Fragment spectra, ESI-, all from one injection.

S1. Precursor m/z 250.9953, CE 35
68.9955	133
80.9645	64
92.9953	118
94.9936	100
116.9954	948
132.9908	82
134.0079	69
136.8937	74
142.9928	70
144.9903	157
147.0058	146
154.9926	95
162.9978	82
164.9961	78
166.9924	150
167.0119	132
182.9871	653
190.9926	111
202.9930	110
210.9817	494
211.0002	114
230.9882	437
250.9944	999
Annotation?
Best ion formula, uncertain: C7H2F7O2-. Confidence 0.70. RT 397 s.
Assigned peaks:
  68.9955 = CF3-
  92.9953 = C3F3-
  116.9954 = C5F3-
  132.9908 = C5F3O-
  142.9928 = C4F5-
  144.9903 = C3HF4O2-
  162.9978 = C4HF6-
  164.9961 = C6HF4O-
  190.9926 = C5HF6O-
  202.9930 = C6HF6O-
  230.9882 = C7HF6O2-
  250.9944 = precursor

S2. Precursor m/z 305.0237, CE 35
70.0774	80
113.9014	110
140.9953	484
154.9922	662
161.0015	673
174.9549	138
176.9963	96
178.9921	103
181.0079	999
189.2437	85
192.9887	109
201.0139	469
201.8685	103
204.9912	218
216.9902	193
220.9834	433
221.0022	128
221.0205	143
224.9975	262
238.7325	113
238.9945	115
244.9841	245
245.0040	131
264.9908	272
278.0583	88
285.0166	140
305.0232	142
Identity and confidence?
Likely salt cluster ion: C8H12O8Na3-. This scan alone may not settle the call. Confidence 0.94. RT 402 s.

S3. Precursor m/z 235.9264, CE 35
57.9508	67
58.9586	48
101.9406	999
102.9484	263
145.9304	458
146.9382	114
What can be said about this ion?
Likely inorganic or metal-containing ion. Confidence 0.80. RT 399 s.

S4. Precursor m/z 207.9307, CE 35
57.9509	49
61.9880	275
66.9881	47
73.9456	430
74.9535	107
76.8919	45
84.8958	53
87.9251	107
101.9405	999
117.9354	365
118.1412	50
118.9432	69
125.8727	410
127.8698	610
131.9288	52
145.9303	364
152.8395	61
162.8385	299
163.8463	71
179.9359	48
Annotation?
Likely inorganic or metal-containing ion. Confidence 0.80. RT 377 s.

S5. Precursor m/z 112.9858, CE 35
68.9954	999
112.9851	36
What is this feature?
[M-H]- of C2HF3O2, probably Trifluoroacetic acid, O=C(O)C(F)(F)F. Class: Carboxylic acids and derivatives. This scan alone may not settle the call. Confidence 0.77. RT 379 s.
Chance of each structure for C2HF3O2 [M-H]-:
  Trifluoroacetic acid, O=C(O)C(F)(F)F 77%
  other 23%
Assigned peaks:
  68.9954 = CF3-
  112.9851 = precursor

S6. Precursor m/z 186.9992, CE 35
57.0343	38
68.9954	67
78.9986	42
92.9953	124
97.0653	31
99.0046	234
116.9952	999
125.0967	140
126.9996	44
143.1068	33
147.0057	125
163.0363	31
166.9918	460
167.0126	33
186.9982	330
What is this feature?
Likely formula C6H2F6 ([M-H]-, ion C6HF6-). Confidence 0.77. The spectrum may be mixed. RT 392 s.
Chance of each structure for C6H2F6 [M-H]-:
  FC(F)(F)C#CC=CC(F)(F)F (in silico) 12%
  other 88%
Assigned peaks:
  68.9954 = CF3-
  92.9953 = C3F3-
  99.0046 = C5HF2-
  116.9952 = C5F3-
  166.9918 = C6F5-
  186.9982 = precursor

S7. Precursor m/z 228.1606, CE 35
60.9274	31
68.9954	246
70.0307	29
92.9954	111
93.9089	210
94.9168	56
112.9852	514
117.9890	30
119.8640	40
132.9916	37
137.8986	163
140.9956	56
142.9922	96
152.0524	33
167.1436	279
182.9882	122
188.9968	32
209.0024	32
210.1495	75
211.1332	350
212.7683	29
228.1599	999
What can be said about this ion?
Likely formula C12H23NO3 ([M-H]-, ion C12H22NO3-). RT 390 s.

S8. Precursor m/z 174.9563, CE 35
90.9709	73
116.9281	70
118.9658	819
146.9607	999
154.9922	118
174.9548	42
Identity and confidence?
Likely calcium adduct ion: CaC3H3O6-. Confidence 0.89. RT 394 s.

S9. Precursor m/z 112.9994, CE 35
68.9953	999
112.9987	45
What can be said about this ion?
The ion is C3HN2O3-. Some main peaks are unassigned, so the spectrum may be mixed. The spectrum may be mixed. RT 381 s.

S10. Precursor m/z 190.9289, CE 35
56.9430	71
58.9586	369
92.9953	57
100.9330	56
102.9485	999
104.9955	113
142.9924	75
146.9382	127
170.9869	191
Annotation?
Likely inorganic or metal-containing ion. Confidence 0.80. RT 387 s.

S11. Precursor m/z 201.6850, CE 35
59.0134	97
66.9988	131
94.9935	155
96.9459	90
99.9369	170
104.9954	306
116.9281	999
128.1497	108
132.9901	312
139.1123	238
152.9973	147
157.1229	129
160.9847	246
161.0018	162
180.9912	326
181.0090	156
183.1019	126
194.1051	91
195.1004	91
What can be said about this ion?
Unknown. The spectrum may be mixed. RT 395 s.

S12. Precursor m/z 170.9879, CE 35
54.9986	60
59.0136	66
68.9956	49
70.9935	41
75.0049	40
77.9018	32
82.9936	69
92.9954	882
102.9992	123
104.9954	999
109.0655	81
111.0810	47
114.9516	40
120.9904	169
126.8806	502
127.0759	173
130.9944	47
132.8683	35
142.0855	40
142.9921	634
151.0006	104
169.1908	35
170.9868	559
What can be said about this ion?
Best ion formula, uncertain: C5F5O-. Confidence 0.82. RT 392 s.
Chance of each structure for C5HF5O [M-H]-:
  3,4,4,5,5-pentafluorocyclopent-2-en-1-one, O=C1C=C(F)C(F)(F)C1(F)F 7%
  2,3,4,5,6-pentafluoro-2H-pyran, FC1=C(F)C(F)=C(F)C(F)O1 4%
  O=C1C(F)=CC(F)(F)C1(F)F (in silico) 4%
  other 85%
Assigned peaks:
  54.9986 = C3F-
  68.9956 = CF3-
  70.9935 = C3FO-
  82.9936 = C4FO-
  92.9954 = C3F3-
  104.9954 = C4F3-
  120.9904 = C4F3O-
  142.9921 = C4F5-
  170.9868 = precursor

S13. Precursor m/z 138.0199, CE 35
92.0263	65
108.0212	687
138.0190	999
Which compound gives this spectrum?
The ion is C6H4NO3-. This scan alone may not settle the call. RT 380 s.

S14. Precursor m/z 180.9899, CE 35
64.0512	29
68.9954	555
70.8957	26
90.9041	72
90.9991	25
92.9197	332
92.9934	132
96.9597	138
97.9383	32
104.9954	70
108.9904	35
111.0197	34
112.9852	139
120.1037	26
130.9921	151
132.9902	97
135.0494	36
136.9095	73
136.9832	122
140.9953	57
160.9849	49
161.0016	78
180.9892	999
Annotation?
The ion is C4F7-. This ion alone may not settle the call. RT 377 s.

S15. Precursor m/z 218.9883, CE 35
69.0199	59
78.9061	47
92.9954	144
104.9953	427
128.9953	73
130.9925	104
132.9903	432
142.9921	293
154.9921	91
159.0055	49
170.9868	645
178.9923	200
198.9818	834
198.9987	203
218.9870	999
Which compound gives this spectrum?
Best ion formula, uncertain: C6HF6O2-. Confidence 0.66. RT 398 s.
Chance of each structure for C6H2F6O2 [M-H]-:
  4,4,5,5,6,6-hexafluorocyclohexane-1,3-dione, O=C1CC(=O)C(F)(F)C(F)(F)C1(F)F 8%
  OC1=C(F)C(F)(F)C(F)(F)C(O)=C1F (in silico) 4%
  other 88%
Assigned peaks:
  92.9954 = C3F3-
  104.9953 = C4F3-
  130.9925 = C3F5-
  132.9903 = C5F3O-
  142.9921 = C4F5-
  154.9921 = C5F5-
  170.9868 = C5F5O-
  198.9818 = C6F5O2-
  218.9870 = precursor

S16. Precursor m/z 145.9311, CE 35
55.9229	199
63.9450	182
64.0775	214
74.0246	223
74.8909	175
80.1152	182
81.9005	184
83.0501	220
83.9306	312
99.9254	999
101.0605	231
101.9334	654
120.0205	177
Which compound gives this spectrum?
Likely inorganic or metal-containing ion. Confidence 0.80. RT 378 s.

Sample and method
Sample origin: Homo sapiens
Acquired on: Thermo Orbitrap Fusion Lumos Tribrid
Preparation in this study: Untargeted LC-MS on Orbitrap Fusion Lumos, HILIC and reversed-phase columns, each in positive and negative ionisation modes.
Sample: material: pre-infusion CD19 CAR-T cells; clinical group: leukemia; method: reversed-phase negative mode; outcome: Short term responders; sample source: CAR-T cells
Study: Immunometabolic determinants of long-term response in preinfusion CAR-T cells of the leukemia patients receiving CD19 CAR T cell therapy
